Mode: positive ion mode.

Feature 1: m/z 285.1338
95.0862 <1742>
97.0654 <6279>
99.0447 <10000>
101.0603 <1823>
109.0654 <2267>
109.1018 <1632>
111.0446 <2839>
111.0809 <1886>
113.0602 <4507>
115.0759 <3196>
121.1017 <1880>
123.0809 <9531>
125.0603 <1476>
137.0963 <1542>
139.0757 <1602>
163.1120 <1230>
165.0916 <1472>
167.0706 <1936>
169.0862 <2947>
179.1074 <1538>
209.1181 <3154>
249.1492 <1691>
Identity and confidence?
Tentative composition C14H21O6+. Estimated probability 0.88. Retention 11.9 min.
Peak formulas, by exact mass: 95.0862: C7H11+; 97.0654: C6H9O+; 99.0447: C5H7O2+; 101.0603: C5H9O2+; 109.0654: C7H9O+; 109.1018: C8H13+; 111.0446: C6H7O2+; 111.0809: C7H11O+; 113.0602: C6H9O2+; 115.0759: C6H11O2+; 121.1017: C9H13+; 125.0603: C7H9O2+; 137.0963: C9H13O+; 139.0757: C8H11O2+; 163.1120: C11H15O+; 165.0916: C10H13O2+; 167.0706: C9H11O3+; 169.0862: C9H13O3+; 179.1074: C11H15O2+; 209.1181: C12H17O3+ loss of C2H4O3

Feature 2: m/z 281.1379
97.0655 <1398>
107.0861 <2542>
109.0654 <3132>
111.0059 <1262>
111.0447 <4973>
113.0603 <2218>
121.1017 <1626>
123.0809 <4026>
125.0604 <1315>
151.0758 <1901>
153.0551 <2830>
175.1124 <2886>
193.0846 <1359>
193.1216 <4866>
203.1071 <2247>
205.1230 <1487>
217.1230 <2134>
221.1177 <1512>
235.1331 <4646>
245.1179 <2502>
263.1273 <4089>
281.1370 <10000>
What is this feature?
Tentative composition C13H22NaO5+. This ion alone may not settle the call. Estimated probability 0.90. Retention 12.0 min.
Peak formulas, by exact mass: 97.0655: C6H9O+; 107.0861: C8H11+; 109.0654: C7H9O+; 111.0059: C3H4NaO3+; 111.0447: C6H7O2+; 113.0603: C6H9O2+; 121.1017: C9H13+; 125.0604: C7H9O2+; 151.0758: C9H11O2+; 153.0551: C8H9O3+; 175.1124: C12H15O+; 193.0846: C9H14NaO3+ loss of C4H8O2; 193.1216: C10H18NaO2+ loss of C3H4O3; 203.1071: C13H15O2+ loss of H7NaO3; 205.1230: C13H17O2+ loss of H5NaO3; 221.1177: C13H17O3+ loss of H5NaO2; 235.1331: C12H20NaO3+ loss of CH2O2; 263.1273: C13H20NaO4+ loss of H2O; 281.1370: C13H22NaO5+ (precursor)

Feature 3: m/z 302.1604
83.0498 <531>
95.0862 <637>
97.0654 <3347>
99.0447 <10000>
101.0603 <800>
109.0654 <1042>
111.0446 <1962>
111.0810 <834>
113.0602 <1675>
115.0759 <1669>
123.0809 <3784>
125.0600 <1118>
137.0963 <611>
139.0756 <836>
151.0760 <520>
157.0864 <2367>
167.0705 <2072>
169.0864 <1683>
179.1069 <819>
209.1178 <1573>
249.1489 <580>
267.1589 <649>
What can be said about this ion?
C14H24NO6+; most likely C14H20O6 as [M+NH4]+. No structure assigned. Estimated probability 0.85. Retention 11.9 min.
Peak formulas, by exact mass: 83.0498: C5H7O+; 95.0862: C7H11+; 97.0654: C6H9O+; 99.0447: C5H7O2+; 101.0603: C5H9O2+; 109.0654: C7H9O+; 111.0446: C6H7O2+; 111.0810: C7H11O+; 113.0602: C6H9O2+; 115.0759: C6H11O2+; 125.0600: C7H9O2+; 137.0963: C9H13O+; 139.0756: C8H11O2+; 151.0760: C9H11O2+; 157.0864: C8H13O3+; 167.0705: C9H11O3+; 169.0864: C9H13O3+; 179.1069: C11H15O2+; 209.1178: C12H17O3+ loss of C2H7NO3

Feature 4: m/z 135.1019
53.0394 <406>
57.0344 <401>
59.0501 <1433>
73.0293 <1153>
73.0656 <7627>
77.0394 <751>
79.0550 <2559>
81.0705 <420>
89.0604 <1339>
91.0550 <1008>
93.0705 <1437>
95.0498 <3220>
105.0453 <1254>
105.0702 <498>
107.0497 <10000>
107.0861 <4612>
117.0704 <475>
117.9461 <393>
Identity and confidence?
Ion formula C6H15O3+; adduct and structure open. Retention 12.0 min.

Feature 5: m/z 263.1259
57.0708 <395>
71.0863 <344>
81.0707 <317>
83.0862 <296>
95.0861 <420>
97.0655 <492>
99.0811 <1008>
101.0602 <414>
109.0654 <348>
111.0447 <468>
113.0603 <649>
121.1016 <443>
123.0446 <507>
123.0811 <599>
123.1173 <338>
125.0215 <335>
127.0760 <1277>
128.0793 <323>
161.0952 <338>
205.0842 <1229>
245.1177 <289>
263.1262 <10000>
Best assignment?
Tentative composition C13H20NaO4+. Estimated probability 0.84. Retention 11.9 min.
Peak formulas, by exact mass: 57.0708: C4H9+; 71.0863: C5H11+; 81.0707: C6H9+; 83.0862: C6H11+; 95.0861: C7H11+; 97.0655: C6H9O+; 99.0811: C6H11O+; 101.0602: C5H9O2+; 109.0654: C7H9O+; 111.0447: C6H7O2+; 113.0603: C6H9O2+; 121.1016: C9H13+; 123.0446: C7H7O2+; 123.1173: C9H15+; 125.0215: C4H6NaO3+; 127.0760: C7H11O2+; 161.0952: C9H14NaO+; 205.0842: C10H14NaO3+ loss of C3H6O; 263.1262: C13H20NaO4+ (precursor)

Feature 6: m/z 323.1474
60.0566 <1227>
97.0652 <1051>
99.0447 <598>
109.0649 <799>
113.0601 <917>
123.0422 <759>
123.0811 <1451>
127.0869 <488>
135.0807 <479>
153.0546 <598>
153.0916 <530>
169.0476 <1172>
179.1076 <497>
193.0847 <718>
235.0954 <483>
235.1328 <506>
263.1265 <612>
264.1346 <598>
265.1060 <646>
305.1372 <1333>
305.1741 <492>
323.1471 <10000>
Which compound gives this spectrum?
Tentative composition C15H24NaO6+. Estimated probability 0.72. Retention 11.9 min.
Peak formulas, by exact mass: 97.0652: C6H9O+; 99.0447: C5H7O2+; 109.0649: C7H9O+; 113.0601: C6H9O2+; 123.0422: C5H8NaO2+; 135.0807: C9H11O+; 153.0546: C8H9O3+; 153.0916: C9H13O2+; 169.0476: C6H10NaO4+; 179.1076: C11H15O2+; 193.0847: C9H14NaO3+; 235.0954: C11H16NaO4+ loss of C4H8O2; 235.1328: C12H20NaO3+ loss of C3H4O3; 263.1265: C13H20NaO4+ loss of C2H4O2; 265.1060: C12H18NaO5+ loss of C3H6O; 305.1372: C15H22NaO5+ loss of H2O; 323.1471: C15H24NaO6+ (precursor)

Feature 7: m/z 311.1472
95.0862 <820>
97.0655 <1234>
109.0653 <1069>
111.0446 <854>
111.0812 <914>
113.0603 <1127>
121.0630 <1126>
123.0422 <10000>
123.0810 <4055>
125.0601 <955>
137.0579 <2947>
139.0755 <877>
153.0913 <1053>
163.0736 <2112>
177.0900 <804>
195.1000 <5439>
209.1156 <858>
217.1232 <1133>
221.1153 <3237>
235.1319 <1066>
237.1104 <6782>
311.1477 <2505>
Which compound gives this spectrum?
Tentative composition C14H24NaO6+. Estimated probability 0.59. Retention 11.9 min.
Peak formulas, by exact mass: 95.0862: C7H11+; 97.0655: C6H9O+; 109.0653: C7H9O+; 111.0446: C6H7O2+; 111.0812: C7H11O+; 113.0603: C6H9O2+; 121.0630: C6H10NaO+; 123.0422: C5H8NaO2+; 125.0601: C7H9O2+; 137.0579: C6H10NaO2+; 139.0755: C8H11O2+; 153.0913: C9H13O2+; 163.0736: C8H12NaO2+; 177.0900: C9H14NaO2+; 195.1000: C9H16NaO3+; 209.1156: C10H18NaO3+; 217.1232: C14H17O2+ loss of H7NaO4; 221.1153: C11H18NaO3+ loss of C3H6O3; 235.1319: C12H20NaO3+ loss of C2H4O3; 237.1104: C11H18NaO4+ loss of C3H6O2; 311.1477: C14H24NaO6+ (precursor)

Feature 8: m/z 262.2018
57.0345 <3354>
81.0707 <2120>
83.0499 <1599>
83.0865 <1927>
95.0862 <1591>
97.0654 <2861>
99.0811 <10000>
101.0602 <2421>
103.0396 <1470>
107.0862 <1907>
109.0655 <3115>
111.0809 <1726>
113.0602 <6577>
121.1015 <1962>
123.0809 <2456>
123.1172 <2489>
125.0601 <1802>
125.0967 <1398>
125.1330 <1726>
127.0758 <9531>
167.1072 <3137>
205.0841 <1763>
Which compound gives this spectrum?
C13H28NO4+; most likely C13H24O4 as [M+NH4]+. No structure assigned. Estimated probability 0.86. Retention 11.9 min.
Peak formulas, by exact mass: 57.0345: C3H5O+; 81.0707: C6H9+; 83.0499: C5H7O+; 83.0865: C6H11+; 95.0862: C7H11+; 97.0654: C6H9O+; 99.0811: C6H11O+; 101.0602: C5H9O2+; 103.0396: C4H7O3+; 107.0862: C8H11+; 109.0655: C7H9O+; 111.0809: C7H11O+; 113.0602: C6H9O2+; 121.1015: C9H13+; 123.1172: C9H15+; 125.0601: C7H9O2+; 125.0967: C8H13O+; 125.1330: C9H17+; 127.0758: C7H11O2+; 167.1072: C10H15O2+ loss of C3H13NO2

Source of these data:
Source given for the study: C57BL/6
Instrument: Q-Exactive
Study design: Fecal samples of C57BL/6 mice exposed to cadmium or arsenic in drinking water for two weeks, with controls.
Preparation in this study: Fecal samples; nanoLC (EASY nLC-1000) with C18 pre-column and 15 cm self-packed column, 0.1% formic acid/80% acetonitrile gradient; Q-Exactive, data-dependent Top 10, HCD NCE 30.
Method: nanoLC Q-Exactive positive DDA
Title: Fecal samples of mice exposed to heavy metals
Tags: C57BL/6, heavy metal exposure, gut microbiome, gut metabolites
